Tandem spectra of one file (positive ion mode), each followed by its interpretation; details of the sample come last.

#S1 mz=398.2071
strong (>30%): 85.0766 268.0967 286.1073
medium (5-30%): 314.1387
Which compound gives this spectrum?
C22H28N3O4+; most likely C22H27N3O4 as [M+H]+. No structure assigned. It comes off at 81 s.
Annotated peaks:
85.0766: C4H9N2+
268.0967: C16H14NO3+
286.1073: C16H16NO4+
314.1387: C18H20NO4+

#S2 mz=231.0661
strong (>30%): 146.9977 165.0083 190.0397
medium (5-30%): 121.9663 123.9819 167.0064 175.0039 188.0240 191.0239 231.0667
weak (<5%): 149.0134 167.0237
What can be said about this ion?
Reads as iron adduct ion (FeC7H17N3O2+). It comes off at 36 s.

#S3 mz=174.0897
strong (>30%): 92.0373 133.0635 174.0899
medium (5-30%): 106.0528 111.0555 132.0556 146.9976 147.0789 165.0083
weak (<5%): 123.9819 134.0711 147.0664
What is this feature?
Mass differences fit HCN to 147.0789. No formula scored well. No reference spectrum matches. It comes off at 41 s.

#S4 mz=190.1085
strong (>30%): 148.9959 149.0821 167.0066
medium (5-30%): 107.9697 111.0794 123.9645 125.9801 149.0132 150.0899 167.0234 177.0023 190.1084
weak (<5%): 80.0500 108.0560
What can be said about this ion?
Tentative composition C9H12N5+. This spectrum alone may not be enough to confirm it. Much of the strong signal is not assigned to this ion. It comes off at 44 s.

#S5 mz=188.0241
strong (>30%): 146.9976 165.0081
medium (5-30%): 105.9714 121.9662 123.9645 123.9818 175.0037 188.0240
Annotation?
Reads as iron adduct ion (FeC5H12N2O2+). It comes off at 41 s.

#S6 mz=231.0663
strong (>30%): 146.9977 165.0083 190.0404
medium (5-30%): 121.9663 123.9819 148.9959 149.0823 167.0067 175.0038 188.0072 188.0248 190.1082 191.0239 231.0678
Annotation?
Reads as iron adduct ion (FeC7H17N3O2+). It comes off at 48 s.

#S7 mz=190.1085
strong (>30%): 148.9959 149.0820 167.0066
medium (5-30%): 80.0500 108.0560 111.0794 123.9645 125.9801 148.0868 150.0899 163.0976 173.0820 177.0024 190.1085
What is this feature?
Tentative composition C9H12N5+. This spectrum alone may not be enough to confirm it. Much of the strong signal is not assigned to this ion. It comes off at 51 s.

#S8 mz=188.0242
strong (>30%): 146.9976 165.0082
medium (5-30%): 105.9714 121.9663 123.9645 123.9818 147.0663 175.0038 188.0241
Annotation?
Reads as iron adduct ion (FeC5H12N2O2+). It comes off at 47 s.

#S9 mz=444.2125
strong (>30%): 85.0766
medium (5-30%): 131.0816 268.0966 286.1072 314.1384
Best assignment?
Candidate ion formulas, none certain: C23H30N3O6+, score 0.72. If right, neutral C23H29N3O6, [M+H]+. Assuming C23H30N3O6+: assigned ions: 314.1384 C18H20NO4+, 286.1072 C16H16NO4+, 268.0966 C16H14NO3+, 131.0816 C5H11N2O2+, 85.0766 C4H9N2+. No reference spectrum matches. It comes off at 84 s.

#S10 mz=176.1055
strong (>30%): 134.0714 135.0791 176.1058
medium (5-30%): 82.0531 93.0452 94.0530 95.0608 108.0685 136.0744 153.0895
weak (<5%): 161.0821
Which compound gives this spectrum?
No formula scored well. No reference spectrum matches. It comes off at 65 s.

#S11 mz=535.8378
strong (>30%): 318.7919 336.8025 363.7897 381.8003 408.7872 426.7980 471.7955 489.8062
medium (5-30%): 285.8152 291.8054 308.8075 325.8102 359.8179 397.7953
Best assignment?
Reads as inorganic or metal-containing ion. It comes off at 44 s.

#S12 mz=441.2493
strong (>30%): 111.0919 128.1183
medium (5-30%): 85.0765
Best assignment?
Candidate ion formulas, none certain: C24H33N4O4+, score 0.53. If right, neutral C24H32N4O4, [M+H]+. Assuming C24H33N4O4+: fragments: 128.1183 C6H14N3+, 111.0919 C6H11N2+, 85.0765 C4H9N2+. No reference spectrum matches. It comes off at 78 s.

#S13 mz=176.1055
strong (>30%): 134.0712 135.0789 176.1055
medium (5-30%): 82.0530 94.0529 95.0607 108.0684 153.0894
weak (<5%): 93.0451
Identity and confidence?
No formula scored well. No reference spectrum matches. It comes off at 44 s.

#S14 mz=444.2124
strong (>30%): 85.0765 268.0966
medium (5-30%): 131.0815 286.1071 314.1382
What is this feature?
Candidate ion formulas, none certain: C23H30N3O6+, score 0.72. If right, neutral C23H29N3O6, [M+H]+. Assuming C23H30N3O6+: peaks explained: 314.1382 C18H20NO4+, 286.1071 C16H16NO4+, 268.0966 C16H14NO3+, 131.0815 C5H11N2O2+, 85.0765 C4H9N2+. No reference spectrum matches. It comes off at 78 s.

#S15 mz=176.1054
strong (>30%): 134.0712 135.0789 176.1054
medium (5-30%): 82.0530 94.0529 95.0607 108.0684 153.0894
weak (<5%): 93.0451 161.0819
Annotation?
No formula scored well. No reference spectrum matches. It comes off at 38 s.

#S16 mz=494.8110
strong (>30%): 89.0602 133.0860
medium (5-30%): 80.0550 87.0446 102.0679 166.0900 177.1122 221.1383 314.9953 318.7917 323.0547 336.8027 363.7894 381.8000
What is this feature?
Reads as inorganic or metal-containing ion. A better scan would help confirm this. It comes off at 54 s.

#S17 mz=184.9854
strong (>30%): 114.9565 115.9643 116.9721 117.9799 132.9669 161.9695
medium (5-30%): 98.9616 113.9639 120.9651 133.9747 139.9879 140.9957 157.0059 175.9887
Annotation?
Reads as inorganic or metal-containing ion. It comes off at 45 s.

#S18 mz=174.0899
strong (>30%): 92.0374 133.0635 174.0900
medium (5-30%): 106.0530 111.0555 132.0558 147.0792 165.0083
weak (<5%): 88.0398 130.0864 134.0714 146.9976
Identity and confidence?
Mass differences fit HCN to 147.0792. No formula scored well. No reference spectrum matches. It comes off at 53 s.

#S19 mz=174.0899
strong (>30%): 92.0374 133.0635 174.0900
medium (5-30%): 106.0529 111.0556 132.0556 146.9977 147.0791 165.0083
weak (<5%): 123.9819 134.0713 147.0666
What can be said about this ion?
Mass differences fit HCN to 147.0791. No formula scored well. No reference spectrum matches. It comes off at 47 s.

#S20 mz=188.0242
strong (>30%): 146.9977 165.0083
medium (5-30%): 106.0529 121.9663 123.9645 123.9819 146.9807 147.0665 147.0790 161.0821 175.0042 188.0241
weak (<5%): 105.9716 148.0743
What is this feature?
Reads as iron adduct ion (FeC5H12N2O2+). It comes off at 53 s.

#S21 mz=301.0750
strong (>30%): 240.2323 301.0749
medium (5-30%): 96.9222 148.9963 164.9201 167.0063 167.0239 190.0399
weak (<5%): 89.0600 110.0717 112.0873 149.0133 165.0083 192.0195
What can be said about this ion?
No formula scored well. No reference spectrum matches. It comes off at 46 s.

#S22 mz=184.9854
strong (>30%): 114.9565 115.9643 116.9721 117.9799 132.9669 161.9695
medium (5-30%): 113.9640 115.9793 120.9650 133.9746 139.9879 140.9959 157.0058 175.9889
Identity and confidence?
Reads as inorganic or metal-containing ion. It comes off at 51 s.

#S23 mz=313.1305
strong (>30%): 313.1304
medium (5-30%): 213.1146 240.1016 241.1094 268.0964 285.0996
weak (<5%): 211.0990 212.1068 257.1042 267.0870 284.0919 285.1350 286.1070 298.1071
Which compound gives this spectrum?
Mass differences fit C2H4 to 285.0996. Candidate ion formulas, none certain: C16H17N4O3+, score 0.20. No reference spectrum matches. It comes off at 73 s.

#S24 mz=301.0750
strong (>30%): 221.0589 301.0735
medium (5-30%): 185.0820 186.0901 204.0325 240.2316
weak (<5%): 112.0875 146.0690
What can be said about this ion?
Candidate ion formulas, none certain: C14H13N4O2S+, score 0.51. If right, neutral C14H12N4O2S, [M+H]+. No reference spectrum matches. It comes off at 52 s.

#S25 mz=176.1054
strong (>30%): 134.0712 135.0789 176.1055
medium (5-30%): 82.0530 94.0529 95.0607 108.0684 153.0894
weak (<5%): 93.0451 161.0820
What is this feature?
No formula scored well. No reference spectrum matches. It comes off at 51 s.

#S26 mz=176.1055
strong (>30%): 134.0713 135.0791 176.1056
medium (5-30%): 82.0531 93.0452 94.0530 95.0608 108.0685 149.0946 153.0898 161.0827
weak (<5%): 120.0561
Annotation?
No formula scored well. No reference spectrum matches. It comes off at 8 s.

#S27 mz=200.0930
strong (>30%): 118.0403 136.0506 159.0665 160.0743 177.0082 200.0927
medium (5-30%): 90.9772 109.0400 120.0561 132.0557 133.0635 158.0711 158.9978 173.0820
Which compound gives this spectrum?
Tentative composition C10H10N5+. This spectrum alone may not be enough to confirm it. It comes off at 45 s.
Annotated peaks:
118.0403: C6H4N3+
120.0561: C6H6N3+
132.0557: C7H6N3+
133.0635: C7H7N3+•
158.0711: C9H8N3+
159.0665: C8H7N4+
160.0743: C8H8N4+•
173.0820: C9H9N4+
200.0927: C10H10N5+ (precursor)

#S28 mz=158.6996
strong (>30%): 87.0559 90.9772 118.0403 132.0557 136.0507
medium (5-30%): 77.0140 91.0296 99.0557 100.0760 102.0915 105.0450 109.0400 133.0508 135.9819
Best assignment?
No formula scored well. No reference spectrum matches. It comes off at 74 s.

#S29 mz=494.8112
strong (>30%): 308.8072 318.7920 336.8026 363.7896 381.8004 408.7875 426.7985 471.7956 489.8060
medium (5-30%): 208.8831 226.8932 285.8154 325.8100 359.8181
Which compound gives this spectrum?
Reads as inorganic or metal-containing ion. It comes off at 47 s.

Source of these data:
Acquired on: Q Exactive
Study design: Functional metabolomics of solid-phase extracted (PPL) dissolved organic matter from California Current Ecosystem seawater. Native spray mass spectrometry with iron addition is used to detect metal-binding compounds such as siderophores.
Preparation in this study: PPL solid-phase extracts of seawater, native spray infusion with iron addition, Q Exactive mass spectrometer.
Sample: run type: pooled QC; method: native spray with iron addition, Q Exactive
Dataset: CCE 2017 Functional Metabolomics (Native Spray - Iron Addition)
Tags: DOM, Ocean, Siderophores
Accession: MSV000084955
